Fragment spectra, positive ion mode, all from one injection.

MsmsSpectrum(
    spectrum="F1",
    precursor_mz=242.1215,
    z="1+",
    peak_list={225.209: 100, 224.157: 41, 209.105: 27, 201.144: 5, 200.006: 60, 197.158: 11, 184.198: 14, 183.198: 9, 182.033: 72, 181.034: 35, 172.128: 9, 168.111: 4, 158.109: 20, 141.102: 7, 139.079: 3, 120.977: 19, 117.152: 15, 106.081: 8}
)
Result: Best ion formula, uncertain: C12H20NO2S+. This scan alone may not settle the call. Some main peaks are unassigned, so the spectrum may be mixed. RT = 33.7 min

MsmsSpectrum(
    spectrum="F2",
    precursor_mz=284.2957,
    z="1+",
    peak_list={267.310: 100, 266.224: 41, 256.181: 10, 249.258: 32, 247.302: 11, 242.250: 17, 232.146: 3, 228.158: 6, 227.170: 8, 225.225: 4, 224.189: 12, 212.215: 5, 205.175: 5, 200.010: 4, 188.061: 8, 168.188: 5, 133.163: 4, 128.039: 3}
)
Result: Best ion formula, uncertain: C18H38NO+. Some main peaks are unassigned, so the spectrum may be mixed. RT = 33.8 min

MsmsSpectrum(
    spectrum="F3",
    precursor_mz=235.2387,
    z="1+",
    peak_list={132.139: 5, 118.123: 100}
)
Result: Best ion formula, uncertain: C12H31N2O2+. RT = 33.8 min.
Fragment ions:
m/z 118.123 C6H16NO+
m/z 132.139 C7H18NO+

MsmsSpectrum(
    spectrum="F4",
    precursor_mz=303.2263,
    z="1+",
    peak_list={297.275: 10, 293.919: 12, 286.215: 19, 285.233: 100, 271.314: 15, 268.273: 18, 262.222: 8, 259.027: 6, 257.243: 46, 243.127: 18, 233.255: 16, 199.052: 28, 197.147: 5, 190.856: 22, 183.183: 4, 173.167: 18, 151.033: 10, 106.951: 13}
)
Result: Best ion formula, uncertain: C13H32N2NaO4+. This ion alone may not settle the call. Some main peaks are unassigned, so the spectrum may be mixed. RT = 33.8 min

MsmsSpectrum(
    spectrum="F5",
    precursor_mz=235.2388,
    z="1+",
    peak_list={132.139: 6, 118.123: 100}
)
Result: Best ion formula, uncertain: C12H31N2O2+. This scan alone may not settle the call. RT = 34.0 min.
Fragment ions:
m/z 118.123 C6H16NO+
m/z 132.139 C7H18NO+

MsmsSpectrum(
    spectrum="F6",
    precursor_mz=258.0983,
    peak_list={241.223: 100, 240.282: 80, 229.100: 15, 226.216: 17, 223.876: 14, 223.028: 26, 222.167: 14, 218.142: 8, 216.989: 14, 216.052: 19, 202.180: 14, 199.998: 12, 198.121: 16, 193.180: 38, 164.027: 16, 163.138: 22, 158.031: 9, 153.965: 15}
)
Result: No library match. No confident formula. Mass differences fit C3H6 to 216.052. RT = 34.0 min

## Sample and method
Sample origin: Homo sapiens
Instrument: LTQ Orbitrap Velos
Preparation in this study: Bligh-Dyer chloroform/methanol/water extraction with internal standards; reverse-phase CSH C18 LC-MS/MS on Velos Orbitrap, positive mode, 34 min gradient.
Run details: strain: HEK293T-ACE2; material: cells; treatment: mock infection
Project: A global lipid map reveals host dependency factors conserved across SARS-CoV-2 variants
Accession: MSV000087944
